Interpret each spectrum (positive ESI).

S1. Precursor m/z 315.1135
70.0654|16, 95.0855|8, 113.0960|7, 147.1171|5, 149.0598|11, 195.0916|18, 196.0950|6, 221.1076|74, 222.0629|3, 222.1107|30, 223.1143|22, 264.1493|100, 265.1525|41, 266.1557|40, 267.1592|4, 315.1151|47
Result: Fragments with one fitting formula: 113.0960 C7H13O+, 95.0855 C7H11+, 70.0654 C4H8N+. Retention time: 184 s.

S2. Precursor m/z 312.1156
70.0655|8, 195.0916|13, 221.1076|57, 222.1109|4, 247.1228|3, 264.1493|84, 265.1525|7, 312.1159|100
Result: [M+H]+ of C17H17N3OS; a weak lead is 6-piperazin-1-ylbenzo[b][1,4]benzothiazepine 11-oxide, O=S1c2ccccc2N=C(N2CCNCC2)c2ccccc21 or something close to it. Likely class: Benzothiazepines. Retention time: 185 s.
Structure candidates for C17H17N3OS [M+H]+, most likely first: 6-piperazin-1-ylbenzo[b][1,4]benzothiazepine 11-oxide, O=S1c2ccccc2N=C(N2CCNCC2)c2ccccc21, p=45% | not listed, p=55%
Peaks: 70.0655 C4H8N+ | 195.0916 C13H11N2+ | 221.1076 C15H13N2+ loss of C2H5NOS | 264.1493 C17H18N3+ loss of OS | 312.1159 precursor

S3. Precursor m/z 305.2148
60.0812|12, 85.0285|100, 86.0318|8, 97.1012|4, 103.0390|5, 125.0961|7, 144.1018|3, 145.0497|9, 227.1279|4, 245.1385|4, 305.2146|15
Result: Tentatively the lipid CAR 8:0;O (C15H29NO5, [M+H]+). The selected precursor is its M+1 isotope peak. Retention time: 179 s.

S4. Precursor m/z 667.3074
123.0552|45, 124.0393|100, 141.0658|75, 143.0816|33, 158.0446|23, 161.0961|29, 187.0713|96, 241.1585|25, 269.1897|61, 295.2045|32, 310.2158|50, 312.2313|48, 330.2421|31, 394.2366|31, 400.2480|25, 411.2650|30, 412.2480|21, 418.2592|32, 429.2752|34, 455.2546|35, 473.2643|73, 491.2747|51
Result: Precursor loses C6H8O6 to 491.2747. Fragments with one fitting formula: 143.0816 C6H11N2O2+, 141.0658 C6H9N2O2+, 124.0393 C6H6NO2+, 123.0552 C6H7N2O+. Formula candidates: C32H47N2O13+ (100% of fragment height). Retention time: 180 s.

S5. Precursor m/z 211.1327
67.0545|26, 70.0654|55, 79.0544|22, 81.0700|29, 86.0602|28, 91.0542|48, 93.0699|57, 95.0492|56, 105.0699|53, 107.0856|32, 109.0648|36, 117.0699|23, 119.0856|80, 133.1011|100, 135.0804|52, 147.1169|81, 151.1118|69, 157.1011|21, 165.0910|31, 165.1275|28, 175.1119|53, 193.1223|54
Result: Precursor loses H2O to 193.1223, 2 H2O to 175.1119, C2H4O2 to 151.1118, CH2O2 + H2O to 147.1169. Fragments with one fitting formula: 165.1275 C11H17O+, 151.1118 C10H15O+, 147.1169 C11H15+, 135.0804 C9H11O+, 133.1011 C10H13+, 119.0856 C9H11+, 109.0648 C7H9O+, 107.0856 C8H11+, 105.0699 C8H9+, 95.0492 C6H7O+, 93.0699 C7H9+, 91.0542 C7H7+, 81.0700 C6H9+, 79.0544 C6H7+, 67.0545 C5H7+. Retention time: 182 s.

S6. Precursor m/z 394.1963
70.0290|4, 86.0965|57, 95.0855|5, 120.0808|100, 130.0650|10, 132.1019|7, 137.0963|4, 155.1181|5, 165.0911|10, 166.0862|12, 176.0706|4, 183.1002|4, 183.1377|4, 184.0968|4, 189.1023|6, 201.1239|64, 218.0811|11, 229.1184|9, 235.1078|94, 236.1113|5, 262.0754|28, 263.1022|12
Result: [M+H]+ of C19H27N3O6; a weak lead is Leu-Phe-Asp, CC(C)CC(N)C(=O)NC(Cc1ccccc1)C(=O)NC(CC(=O)O)C(=O)O or something close to it. Retention time: 185 s.
Peaks: 70.0290 C3H4NO+ | 86.0965 C5H12N+ | 95.0855 C7H11+ | 120.0808 C8H10N+ | 130.0650 C9H8N+ | 132.1019 C6H14NO2+ | 155.1181 C8H15N2O+ | 165.0911 C10H13O2+ | 166.0862 C9H12NO2+ | 176.0706 C10H10NO2+ | 183.1377 C11H19O2+ | 189.1023 C11H13N2O+ | 201.1239 C9H17N2O3+ | 218.0811 C12H12NO3+ | 229.1184 C10H17N2O4+ | 235.1078 C12H15N2O3+ | 263.1022 C13H15N2O4+

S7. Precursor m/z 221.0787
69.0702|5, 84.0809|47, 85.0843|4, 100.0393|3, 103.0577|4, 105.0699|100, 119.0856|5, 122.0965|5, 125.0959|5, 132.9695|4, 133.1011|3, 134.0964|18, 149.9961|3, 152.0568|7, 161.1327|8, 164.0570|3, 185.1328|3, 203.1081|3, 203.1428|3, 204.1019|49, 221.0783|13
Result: Fragments with one fitting formula: 105.0699 C8H9+, 84.0809 C5H10N+. Retention time: 179 s.

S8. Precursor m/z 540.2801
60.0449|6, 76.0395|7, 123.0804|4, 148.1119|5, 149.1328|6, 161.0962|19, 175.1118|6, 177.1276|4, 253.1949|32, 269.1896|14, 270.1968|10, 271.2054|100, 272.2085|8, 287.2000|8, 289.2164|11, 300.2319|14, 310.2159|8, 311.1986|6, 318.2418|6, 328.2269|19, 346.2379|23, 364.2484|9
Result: Best ion formula, uncertain: C27H42NO10+. Retention time: 181 s.
Peaks: 60.0449 C2H6NO+ | 76.0395 C2H6NO2+ | 148.1119 C10H14N+ | 149.1328 C11H17+ | 161.0962 C11H13O+ | 175.1118 C12H15O+ | 177.1276 C12H17O+ | 253.1949 C19H25+ | 269.1896 C19H25O+ | 270.1968 C19H26O+• | 271.2054 C19H27O+ | 287.2000 C19H27O2+ | 289.2164 C19H29O2+ | 300.2319 C20H30NO+ | 310.2159 C21H28NO+ | 318.2418 C20H32NO2+ | 328.2269 C21H30NO2+ | 346.2379 C21H32NO3+ | 364.2484 C21H34NO4+

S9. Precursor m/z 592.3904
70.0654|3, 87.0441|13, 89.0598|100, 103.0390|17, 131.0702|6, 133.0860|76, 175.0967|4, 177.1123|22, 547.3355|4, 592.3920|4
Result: Likely formula C26H54O13 ([M+NH4]+, ion C26H58NO13+). Likely class: Organooxygen compounds. Retention time: 178 s.
Structure candidates for C26H54O13 [M+NH4]+, most likely first: CCOCCOCCOCCOCCOCCOCCOCCOCCOCCOCCOCCOCCO, p=43% | OCCOCCOCCOCCOCCOCCCCOCCOCCOCCOCCOCCOCCO, p=5% | not listed, p=52%
Peaks: 87.0441 C4H7O2+ | 89.0598 C4H9O2+ | 103.0390 C4H7O3+ | 131.0702 C6H11O3+ | 133.0860 C6H13O3+ | 177.1123 C8H17O4+ | 592.3920 precursor

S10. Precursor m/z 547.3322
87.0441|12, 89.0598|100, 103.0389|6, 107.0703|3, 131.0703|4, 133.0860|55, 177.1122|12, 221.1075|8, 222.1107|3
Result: Likely dodecaethylene glycol, OCCOCCOCCOCCOCCOCCOCCOCCOCCOCCOCCOCCO (C24H50O13, [M+H]+). Likely class: Organooxygen compounds. Retention time: 178 s.
Structure candidates for C24H50O13 [M+H]+, most likely first: dodecaethylene glycol, OCCOCCOCCOCCOCCOCCOCCOCCOCCOCCOCCOCCO, p=83% | not listed, p=17%
Peaks: 87.0441 C4H7O2+ | 89.0598 C4H9O2+ from *CCOCCO | 103.0389 C4H7O3+ | 133.0860 C6H13O3+ from *CCOCCOCCO | 177.1122 C8H17O4+ from *CCOCCOCCOCCO

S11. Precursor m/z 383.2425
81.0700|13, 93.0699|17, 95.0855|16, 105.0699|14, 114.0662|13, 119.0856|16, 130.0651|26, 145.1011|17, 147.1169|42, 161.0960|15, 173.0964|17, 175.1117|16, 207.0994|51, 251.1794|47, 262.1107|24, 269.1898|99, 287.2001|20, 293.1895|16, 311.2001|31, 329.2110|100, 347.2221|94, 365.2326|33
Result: Precursor loses H2O to 365.2326, 2 H2O to 347.2221, 3 H2O to 329.2110. Formula candidates: C21H35O6+ (85% of fragment height). Assuming C21H35O6+: fragments: 365.2326 C21H33O5+, 347.2221 C21H31O4+, 329.2110 C21H29O3+, 311.2001 C21H27O2+, 293.1895 C21H25O+, 287.2001 C19H27O2+, 269.1898 C19H25O+, 251.1794 C19H23+, 175.1117 C12H15O+, 173.0964 C12H13O+, 161.0960 C11H13O+, 147.1169 C11H15+, 145.1011 C11H13+, 119.0856 C9H11+, 105.0699 C8H9+, 95.0855 C7H11+, 93.0699 C7H9+, 81.0700 C6H9+. Retention time: 182 s.

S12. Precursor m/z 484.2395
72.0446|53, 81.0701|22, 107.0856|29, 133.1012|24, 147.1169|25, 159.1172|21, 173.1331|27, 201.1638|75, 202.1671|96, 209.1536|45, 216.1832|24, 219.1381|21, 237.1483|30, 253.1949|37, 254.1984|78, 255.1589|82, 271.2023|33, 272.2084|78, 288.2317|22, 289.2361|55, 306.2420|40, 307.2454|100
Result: Best ion formula, uncertain: C20H38NO12+. Likely class: Fatty Acyls. A better scan would help confirm this. Retention time: 181 s.
Peaks: 81.0701 C6H9+ | 107.0856 C8H11+ | 133.1012 C10H13+ | 147.1169 C11H15+ | 159.1172 C12H15+ | 173.1331 C13H17+ | 201.1638 C15H21+ | 209.1536 C13H21O2+ | 219.1381 C14H19O2+ | 237.1483 C14H21O3+ | 253.1949 C19H25+ | 255.1589 C14H23O4+ | 289.2361 C16H33O4+

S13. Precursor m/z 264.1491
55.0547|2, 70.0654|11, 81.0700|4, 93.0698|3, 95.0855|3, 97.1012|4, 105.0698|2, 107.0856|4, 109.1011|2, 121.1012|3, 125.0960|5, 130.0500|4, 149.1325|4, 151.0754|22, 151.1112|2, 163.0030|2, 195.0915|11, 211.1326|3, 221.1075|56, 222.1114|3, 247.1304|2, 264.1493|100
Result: Best ion formula, uncertain: C17H18N3+. Retention time: 182 s.
Peaks: 70.0654 C4H8N+ | 81.0700 C6H9+ | 93.0698 C7H9+ | 95.0855 C7H11+ | 97.1012 C7H13+ | 107.0856 C8H11+ | 121.1012 C9H13+ | 195.0915 C13H11N2+ loss of C4H7N | 221.1075 C15H13N2+ loss of C2H5N | 264.1493 precursor

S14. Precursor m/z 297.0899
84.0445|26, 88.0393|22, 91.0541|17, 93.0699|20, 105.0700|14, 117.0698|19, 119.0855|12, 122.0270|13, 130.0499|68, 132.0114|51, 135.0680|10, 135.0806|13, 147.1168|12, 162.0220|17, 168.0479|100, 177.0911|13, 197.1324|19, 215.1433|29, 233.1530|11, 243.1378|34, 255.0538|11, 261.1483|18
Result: Precursor loses C5H7NO3 to 168.0479. Fragments with one fitting formula: 147.1168 C11H15+, 135.0806 C9H11O+, 130.0499 C5H8NO3+, 119.0855 C9H11+, 117.0698 C9H9+, 105.0700 C8H9+, 93.0699 C7H9+, 91.0541 C7H7+, 88.0393 C3H6NO2+, 84.0445 C4H6NO+. Formula candidates: C13H17N2O4S+ (76% of fragment height). Retention time: 184 s.

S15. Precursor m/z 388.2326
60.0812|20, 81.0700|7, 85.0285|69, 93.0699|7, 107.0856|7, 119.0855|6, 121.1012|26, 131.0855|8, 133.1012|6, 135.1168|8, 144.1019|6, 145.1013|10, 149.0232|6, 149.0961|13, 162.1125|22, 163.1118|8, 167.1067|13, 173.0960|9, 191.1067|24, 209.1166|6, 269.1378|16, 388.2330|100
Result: Likely formula C19H33NO7 ([M+H]+, ion C19H34NO7+). Likely class: Fatty Acyls. Retention time: 177 s.
Peaks: 60.0812 C3H10N+ | 81.0700 C6H9+ | 85.0285 C4H5O2+ | 93.0699 C7H9+ | 107.0856 C8H11+ | 119.0855 C9H11+ | 121.1012 C9H13+ | 131.0855 C10H11+ | 133.1012 C10H13+ | 135.1168 C10H15+ | 144.1019 C7H14NO2+ | 145.1013 C11H13+ | 149.0232 C8H5O3+ | 149.0961 C10H13O+ | 162.1125 C7H16NO3+ | 163.1118 C11H15O+ | 167.1067 C10H15O2+ | 173.0960 C12H13O+ | 191.1067 C12H15O2+ | 209.1166 C12H17O3+ | 269.1378 C14H21O5+ | 388.2330 precursor

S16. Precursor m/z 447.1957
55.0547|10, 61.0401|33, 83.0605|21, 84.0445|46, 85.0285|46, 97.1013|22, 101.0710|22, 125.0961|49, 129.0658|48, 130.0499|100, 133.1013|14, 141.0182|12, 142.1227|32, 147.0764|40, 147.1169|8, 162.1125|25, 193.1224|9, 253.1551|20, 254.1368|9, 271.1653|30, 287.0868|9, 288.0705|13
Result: Likely formula C19H30N2O10 ([M+H]+, ion C19H31N2O10+). Likely class: Carboxylic acids and derivatives. Retention time: 182 s.
Peaks: 55.0547 C4H7+ | 83.0605 C4H7N2+ | 84.0445 C4H6NO+ | 85.0285 C4H5O2+ | 97.1013 C7H13+ | 101.0710 C4H9N2O+ | 125.0961 C8H13O+ | 129.0658 C5H9N2O2+ | 130.0499 C5H8NO3+ | 133.1013 C10H13+ | 141.0182 C6H5O4+ | 142.1227 C8H16NO+ | 147.0764 C5H11N2O3+ | 147.1169 C11H15+ | 162.1125 C7H16NO3+ | 193.1224 C12H17O2+ | 253.1551 C13H21N2O3+ | 271.1653 C13H23N2O4+ | 287.0868 C11H15N2O7+ | 288.0705 C11H14NO8+

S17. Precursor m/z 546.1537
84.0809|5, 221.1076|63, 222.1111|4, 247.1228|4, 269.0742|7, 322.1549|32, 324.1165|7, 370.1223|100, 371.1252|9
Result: Precursor loses C6H8O6 to 370.1223. Fragments with one fitting formula: 84.0809 C5H10N+. Formula candidates: C25H28N3O9S+ (96% of fragment height). Retention time: 183 s.

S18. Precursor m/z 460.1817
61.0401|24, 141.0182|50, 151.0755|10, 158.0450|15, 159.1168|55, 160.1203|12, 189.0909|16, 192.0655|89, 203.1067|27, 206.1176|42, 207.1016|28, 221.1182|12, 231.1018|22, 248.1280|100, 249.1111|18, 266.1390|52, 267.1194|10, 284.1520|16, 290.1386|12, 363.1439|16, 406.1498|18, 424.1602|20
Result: Best ion formula, uncertain: C20H30NO11+. Retention time: 186 s.
Peaks: 141.0182 C6H5O4+ | 151.0755 C9H11O2+ | 158.0450 C6H8NO4+ | 159.1168 C12H15+ | 189.0909 C12H13O2+ | 192.0655 C10H10NO3+ | 203.1067 C13H15O2+ | 206.1176 C12H16NO2+ | 207.1016 C12H15O3+ | 221.1182 C13H17O3+ | 231.1018 C14H15O3+ | 248.1280 C14H18NO3+ | 249.1111 C14H17O4+ | 266.1390 C14H20NO4+ | 290.1386 C16H20NO4+ | 363.1439 C19H23O7+ loss of CH7NO4 | 406.1498 C20H24NO8+ loss of 3 H2O | 424.1602 C20H26NO9+ loss of 2 H2O

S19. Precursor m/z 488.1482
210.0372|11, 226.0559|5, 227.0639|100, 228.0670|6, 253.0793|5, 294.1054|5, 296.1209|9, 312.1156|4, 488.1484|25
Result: Formula candidates: C23H26N3O7S+ (100% of fragment height). Retention time: 183 s.

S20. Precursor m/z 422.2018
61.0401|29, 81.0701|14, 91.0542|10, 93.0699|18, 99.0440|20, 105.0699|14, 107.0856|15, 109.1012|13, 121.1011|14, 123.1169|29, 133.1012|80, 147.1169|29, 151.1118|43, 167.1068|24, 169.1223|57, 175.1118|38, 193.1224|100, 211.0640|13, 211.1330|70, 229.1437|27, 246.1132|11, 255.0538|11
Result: Best ion formula, uncertain: C18H32NO10+. The call may need more than this one scan. Retention time: 177 s.
Peaks: 81.0701 C6H9+ | 91.0542 C7H7+ | 93.0699 C7H9+ | 99.0440 C5H7O2+ | 105.0699 C8H9+ | 107.0856 C8H11+ | 109.1012 C8H13+ | 121.1011 C9H13+ | 123.1169 C9H15+ | 133.1012 C10H13+ | 147.1169 C11H15+ | 151.1118 C10H15O+ | 167.1068 C10H15O2+ | 169.1223 C10H17O2+ | 175.1118 C12H15O+ | 193.1224 C12H17O2+ | 211.1330 C12H19O3+ | 229.1437 C12H21O4+

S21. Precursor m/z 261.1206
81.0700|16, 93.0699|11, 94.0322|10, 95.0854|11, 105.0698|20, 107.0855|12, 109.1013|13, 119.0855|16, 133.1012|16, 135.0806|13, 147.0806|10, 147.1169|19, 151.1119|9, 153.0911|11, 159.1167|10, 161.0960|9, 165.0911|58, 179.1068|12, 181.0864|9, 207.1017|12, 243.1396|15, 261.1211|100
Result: Likely formula C12H18N2O3 ([M+Na]+, ion C12H18N2NaO3+). Another ion of the same compound would help confirm this. Retention time: 185 s.
Peaks: 81.0700 C6H9+ | 93.0699 C7H9+ | 95.0854 C7H11+ | 105.0698 C8H9+ | 107.0855 C8H11+ | 109.1013 C8H13+ | 119.0855 C9H11+ | 133.1012 C10H13+ | 135.0806 C9H11O+ | 147.0806 C10H11O+ | 147.1169 C11H15+ | 151.1119 C10H15O+ | 153.0911 C9H13O2+ | 161.0960 C11H13O+ | 165.0911 C10H13O2+ loss of C2H5N2NaO | 179.1068 C11H15O2+ loss of CH3N2NaO | 181.0864 C10H13O3+ loss of C2H5N2Na | 207.1017 C12H15O3+ loss of H3N2Na | 261.1211 precursor

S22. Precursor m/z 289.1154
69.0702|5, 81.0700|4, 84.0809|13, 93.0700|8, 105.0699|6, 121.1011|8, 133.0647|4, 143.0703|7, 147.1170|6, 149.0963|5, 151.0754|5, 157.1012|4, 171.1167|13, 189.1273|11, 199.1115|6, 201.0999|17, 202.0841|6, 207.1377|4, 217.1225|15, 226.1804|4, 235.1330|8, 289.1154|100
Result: Likely formula C13H18N2O4 ([M+Na]+, ion C13H18N2NaO4+). Likely class: Carboxylic acids and derivatives. Retention time: 178 s.
Peaks: 69.0702 C5H9+ | 81.0700 C6H9+ | 84.0809 C5H10N+ | 93.0700 C7H9+ | 105.0699 C8H9+ | 121.1011 C9H13+ | 133.0647 C9H9O+ | 143.0703 C7H11O3+ | 147.1170 C11H15+ | 149.0963 C10H13O+ | 151.0754 C9H11O2+ | 157.1012 C12H13+ | 201.0999 C10H14N2NaO+ loss of C3H4O3 | 202.0841 C10H13NNaO2+ loss of C3H5NO2 | 289.1154 precursor

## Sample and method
Species: Homo sapiens
Mass spectrometer: Q Exactive
This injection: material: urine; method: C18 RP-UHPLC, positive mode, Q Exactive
Title: IIN - Seed Urine Data
Repository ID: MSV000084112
